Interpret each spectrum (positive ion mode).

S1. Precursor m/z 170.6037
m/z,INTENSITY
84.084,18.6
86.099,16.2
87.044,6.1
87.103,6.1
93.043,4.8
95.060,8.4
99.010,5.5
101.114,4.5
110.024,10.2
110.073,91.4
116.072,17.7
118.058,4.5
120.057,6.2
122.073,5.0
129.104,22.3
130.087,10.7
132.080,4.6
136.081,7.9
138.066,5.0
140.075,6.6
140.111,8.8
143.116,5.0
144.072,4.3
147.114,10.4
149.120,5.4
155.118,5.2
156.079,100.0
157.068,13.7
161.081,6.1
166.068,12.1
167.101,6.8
No confident formula. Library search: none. Retention time: 2.6 min.

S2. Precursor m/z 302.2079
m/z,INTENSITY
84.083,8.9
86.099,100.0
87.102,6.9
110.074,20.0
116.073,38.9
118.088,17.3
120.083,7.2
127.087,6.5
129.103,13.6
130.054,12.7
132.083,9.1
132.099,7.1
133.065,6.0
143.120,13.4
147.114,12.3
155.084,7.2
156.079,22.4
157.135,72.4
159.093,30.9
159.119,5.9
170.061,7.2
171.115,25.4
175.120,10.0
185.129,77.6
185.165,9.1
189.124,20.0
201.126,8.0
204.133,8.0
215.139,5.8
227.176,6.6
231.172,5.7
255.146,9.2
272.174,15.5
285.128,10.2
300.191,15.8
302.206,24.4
Best ion formula, uncertain: C14H28N3O4+. A better scan would help confirm this. Retention time: 2.6 min.

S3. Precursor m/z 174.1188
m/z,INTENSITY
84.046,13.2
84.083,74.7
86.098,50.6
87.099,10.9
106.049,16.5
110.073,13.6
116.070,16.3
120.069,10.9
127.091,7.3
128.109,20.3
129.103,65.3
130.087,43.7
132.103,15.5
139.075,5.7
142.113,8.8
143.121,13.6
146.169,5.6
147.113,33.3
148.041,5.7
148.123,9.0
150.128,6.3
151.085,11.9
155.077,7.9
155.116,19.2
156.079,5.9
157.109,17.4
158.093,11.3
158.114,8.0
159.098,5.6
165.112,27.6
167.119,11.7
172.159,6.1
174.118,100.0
No confident formula. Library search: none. Retention time: 2.6 min.

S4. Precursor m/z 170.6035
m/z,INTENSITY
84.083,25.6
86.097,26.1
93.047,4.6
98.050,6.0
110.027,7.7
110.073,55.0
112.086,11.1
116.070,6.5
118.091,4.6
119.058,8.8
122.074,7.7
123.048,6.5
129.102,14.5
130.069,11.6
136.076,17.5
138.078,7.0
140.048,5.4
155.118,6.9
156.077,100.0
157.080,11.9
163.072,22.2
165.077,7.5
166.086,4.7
No confident formula. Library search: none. Retention time: 2.6 min.

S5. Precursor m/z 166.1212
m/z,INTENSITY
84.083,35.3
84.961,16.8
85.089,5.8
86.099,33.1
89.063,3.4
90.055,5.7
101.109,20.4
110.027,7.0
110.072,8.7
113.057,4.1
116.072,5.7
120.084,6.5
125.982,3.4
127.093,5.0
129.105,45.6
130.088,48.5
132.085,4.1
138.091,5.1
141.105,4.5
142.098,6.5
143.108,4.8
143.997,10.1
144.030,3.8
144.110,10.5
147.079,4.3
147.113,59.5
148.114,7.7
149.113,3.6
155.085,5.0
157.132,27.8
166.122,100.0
No confident formula. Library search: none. Retention time: 2.6 min.

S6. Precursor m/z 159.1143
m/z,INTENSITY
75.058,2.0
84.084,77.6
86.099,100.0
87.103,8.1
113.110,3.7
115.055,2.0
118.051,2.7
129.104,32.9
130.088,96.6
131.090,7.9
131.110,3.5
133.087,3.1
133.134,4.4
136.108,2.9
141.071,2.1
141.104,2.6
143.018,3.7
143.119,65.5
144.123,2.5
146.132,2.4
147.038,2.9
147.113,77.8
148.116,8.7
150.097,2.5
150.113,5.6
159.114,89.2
Neutral losses: CH2O to 129.104, C2H5NO2 to 84.084. Low-mass fragments fit 143.119 C7H15N2O+. No confident formula. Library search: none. Retention time: 2.7 min.

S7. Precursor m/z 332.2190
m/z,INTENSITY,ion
84.049,11.2,
86.098,75.7,
101.073,10.9,
116.073,25.6,
120.081,22.4,C8H10N+
128.108,12.0,C7H14NO+
129.104,26.4,C6H13N2O+
130.088,18.6,
132.103,11.4,C6H14NO2+
136.076,9.0,C8H10NO+
142.125,10.3,
147.115,9.7,
155.119,9.8,C8H15N2O+
157.135,23.6,C8H17N2O+
171.148,12.3,
173.130,100.0,C8H17N2O2+
185.129,27.5,C9H17N2O2+
185.169,15.6,
187.107,29.1,C8H15N2O3+
187.145,63.4,C9H19N2O2+
188.071,12.7,
200.149,9.3,
201.125,95.0,C9H17N2O3+
202.122,11.9,
213.127,10.6,C13H15N3+•
213.160,31.5,C11H21N2O2+
215.137,95.0,
216.141,17.1,
219.131,20.7,
231.166,12.3,
316.131,29.1,
321.674,9.2,
322.662,8.7,
330.187,15.6,
330.231,19.0,
332.220,58.1,precursor
Ion formula C15H30N3O5+; adduct and structure open. A better scan would help confirm this. Retention time: 2.7 min.
Possible structures for C15H29N3O5 [M+H]+ (probability): 12% Thr-Val-Ile, CCC(C)C(NC(=O)C(NC(=O)C(N)C(C)O)C(C)C)C(=O)O; 6% Ser-Ile-Leu, CCC(C)C(NC(=O)C(N)CO)C(=O)NC(CC(C)C)C(=O)O; 4% Ser-Ile-Ile, CCC(C)C(NC(=O)C(NC(=O)C(N)CO)C(C)CC)C(=O)O; 3% Ser-Leu-Ile, CCC(C)C(NC(=O)C(CC(C)C)NC(=O)C(N)CO)C(=O)O; 75% not listed

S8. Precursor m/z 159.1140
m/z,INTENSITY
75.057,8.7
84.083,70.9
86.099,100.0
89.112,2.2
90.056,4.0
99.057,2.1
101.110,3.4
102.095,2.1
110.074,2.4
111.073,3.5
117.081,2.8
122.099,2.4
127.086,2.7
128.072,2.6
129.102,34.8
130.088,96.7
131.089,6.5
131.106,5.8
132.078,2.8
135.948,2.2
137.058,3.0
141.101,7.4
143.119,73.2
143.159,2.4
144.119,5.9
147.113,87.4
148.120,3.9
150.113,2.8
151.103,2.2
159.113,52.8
Neutral losses: C2H5NO2 to 84.083. Low-mass fragments fit 130.088 C6H12NO2+. No confident formula. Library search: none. Retention time: 2.7 min.

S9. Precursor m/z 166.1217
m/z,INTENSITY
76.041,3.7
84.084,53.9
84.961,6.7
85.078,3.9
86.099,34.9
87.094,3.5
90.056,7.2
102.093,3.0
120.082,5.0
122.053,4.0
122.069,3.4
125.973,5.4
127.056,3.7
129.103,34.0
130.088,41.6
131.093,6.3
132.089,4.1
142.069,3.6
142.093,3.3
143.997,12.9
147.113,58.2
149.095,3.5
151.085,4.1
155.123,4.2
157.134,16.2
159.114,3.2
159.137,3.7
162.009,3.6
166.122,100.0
No confident formula. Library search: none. Retention time: 2.7 min.

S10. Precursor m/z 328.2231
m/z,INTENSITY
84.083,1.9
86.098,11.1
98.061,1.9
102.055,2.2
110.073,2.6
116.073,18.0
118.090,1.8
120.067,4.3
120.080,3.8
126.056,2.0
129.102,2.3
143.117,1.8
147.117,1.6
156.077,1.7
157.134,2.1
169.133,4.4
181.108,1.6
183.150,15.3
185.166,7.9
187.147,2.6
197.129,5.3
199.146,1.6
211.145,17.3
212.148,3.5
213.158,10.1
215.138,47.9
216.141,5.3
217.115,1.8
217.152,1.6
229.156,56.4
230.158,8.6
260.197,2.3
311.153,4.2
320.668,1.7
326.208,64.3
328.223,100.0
Ion formula C16H30N3O4+; adduct and structure open. Retention time: 2.7 min.

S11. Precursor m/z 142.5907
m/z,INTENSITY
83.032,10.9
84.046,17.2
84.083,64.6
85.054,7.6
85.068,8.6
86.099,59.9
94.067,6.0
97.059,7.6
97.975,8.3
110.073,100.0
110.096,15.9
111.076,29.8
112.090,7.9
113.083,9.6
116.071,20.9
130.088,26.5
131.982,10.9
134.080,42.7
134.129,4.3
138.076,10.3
No confident formula. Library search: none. Retention time: 2.7 min.

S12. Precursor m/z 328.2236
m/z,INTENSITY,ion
84.047,2.6,
84.083,3.5,
86.099,25.5,
98.062,3.8,
102.056,3.4,
110.073,10.3,
116.073,22.0,
120.070,5.5,
126.058,3.7,
129.104,3.9,
132.103,2.3,
136.078,4.8,
143.118,2.9,
156.079,5.3,
169.140,5.3,
171.151,2.5,
173.130,2.2,
181.101,3.4,C14H13+
183.150,19.4,C10H19N2O+
184.153,3.6,
185.165,15.3,C10H21N2O+
197.130,5.4,C10H17N2O2+
198.111,2.6,
199.110,3.1,
211.145,19.7,C11H19N2O2+
213.160,16.3,C11H21N2O2+
215.140,78.7,C10H19N2O3+
216.143,5.1,
229.155,85.9,C11H21N2O3+
230.158,13.9,
267.111,2.4,
308.167,2.3,
311.150,2.2,
320.160,3.4,
326.208,66.2,
328.223,100.0,precursor
Tentatively Ile-Pro-Val, CCC(C)C(N)C(=O)N1CCCC1C(=O)NC(C(=O)O)C(C)C or a related isomer (C16H29N3O4, [M+H]+). Retention time: 2.7 min.
Possible structures for C16H29N3O4 [M+H]+ (probability): 13% Ile-Pro-Val, CCC(C)C(N)C(=O)N1CCCC1C(=O)NC(C(=O)O)C(C)C; 6% Leu-Pro-Val, CC(C)CC(N)C(=O)N1CCCC1C(=O)NC(C(=O)O)C(C)C; 3% Leu-Val-Pro, CC(C)CC(N)C(=O)NC(C(=O)N1CCCC1C(=O)O)C(C)C; 78% not listed

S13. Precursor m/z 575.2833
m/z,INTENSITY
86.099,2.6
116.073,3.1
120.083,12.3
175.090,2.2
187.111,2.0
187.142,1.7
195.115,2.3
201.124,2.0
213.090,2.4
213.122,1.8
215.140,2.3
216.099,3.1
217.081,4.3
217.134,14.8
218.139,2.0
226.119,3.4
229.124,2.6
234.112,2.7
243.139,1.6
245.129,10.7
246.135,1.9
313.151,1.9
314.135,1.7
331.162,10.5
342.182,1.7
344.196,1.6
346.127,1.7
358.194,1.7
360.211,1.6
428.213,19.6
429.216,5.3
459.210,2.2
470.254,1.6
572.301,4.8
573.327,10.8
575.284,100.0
Ion formula C27H39N6O8+; adduct and structure open. Retention time: 2.7 min.

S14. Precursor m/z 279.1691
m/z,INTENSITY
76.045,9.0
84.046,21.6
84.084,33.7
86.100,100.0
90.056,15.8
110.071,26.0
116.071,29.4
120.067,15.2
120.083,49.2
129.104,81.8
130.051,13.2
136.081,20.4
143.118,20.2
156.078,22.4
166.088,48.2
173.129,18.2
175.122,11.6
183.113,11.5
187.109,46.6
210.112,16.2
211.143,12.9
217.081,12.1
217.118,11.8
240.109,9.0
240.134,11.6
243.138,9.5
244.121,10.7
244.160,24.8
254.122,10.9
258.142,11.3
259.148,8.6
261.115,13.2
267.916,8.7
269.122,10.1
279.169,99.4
Low-mass fragments fit 120.067 C4H10NO3+, 116.071 C5H10NO2+, 90.056 C3H8NO2+. No confident formula. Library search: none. Retention time: 2.8 min.

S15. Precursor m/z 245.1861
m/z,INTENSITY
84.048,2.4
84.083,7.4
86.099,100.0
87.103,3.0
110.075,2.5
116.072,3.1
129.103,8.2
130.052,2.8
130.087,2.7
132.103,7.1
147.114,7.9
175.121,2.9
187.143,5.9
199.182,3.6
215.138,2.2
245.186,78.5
Ion formula C12H25N2O3+; adduct and structure open. A better scan would help confirm this. Much of the strong signal is not assigned to this ion. Retention time: 2.8 min.

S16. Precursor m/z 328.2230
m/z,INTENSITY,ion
84.085,1.7,
86.099,17.3,
87.059,1.7,
90.058,2.1,
102.056,2.5,
110.073,2.7,
116.072,10.0,
118.087,1.7,
120.082,3.7,C8H10N+
129.106,2.4,
136.078,4.1,
156.074,1.7,
167.091,2.6,
169.137,4.2,
183.150,12.7,C10H19N2O+
185.166,8.5,C10H21N2O+
197.131,4.8,
211.144,19.8,C11H19N2O2+
212.148,2.8,
213.127,1.7,
213.161,12.2,C11H21N2O2+
215.139,77.2,C10H19N2O3+
216.142,9.6,
217.146,1.8,
221.111,1.8,
229.155,38.5,C11H21N2O3+
230.159,7.3,
320.170,1.6,
326.206,30.8,
328.223,100.0,precursor
Tentatively Ile-Pro-Val, CCC(C)C(N)C(=O)N1CCCC1C(=O)NC(C(=O)O)C(C)C or a related isomer (C16H29N3O4, [M+H]+). Retention time: 2.8 min.
Possible structures for C16H29N3O4 [M+H]+ (probability): 24% CCC(C)C(NC(=O)C1CCCN1C(=O)C(N)C(C)C)C(=O)O; 17% Diprotin B, CC(C)CC(NC(=O)C1CCCN1C(=O)C(N)C(C)C)C(=O)O; 7% Ile-Pro-Val, CCC(C)C(N)C(=O)N1CCCC1C(=O)NC(C(=O)O)C(C)C; 52% not listed

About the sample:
Species: Mus musculus
Instrument: maXis
Preparation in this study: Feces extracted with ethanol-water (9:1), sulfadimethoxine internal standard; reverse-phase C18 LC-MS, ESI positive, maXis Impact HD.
Time: 11 months
Antibiotics: none
Extract: ethanol-water (9:1)
Health: SI, NASH, obese, CD8KO
Strain: C57Bl/6
Material: feces
Treatment: high-fat diet
Genotype: Cd8a knockout
Method: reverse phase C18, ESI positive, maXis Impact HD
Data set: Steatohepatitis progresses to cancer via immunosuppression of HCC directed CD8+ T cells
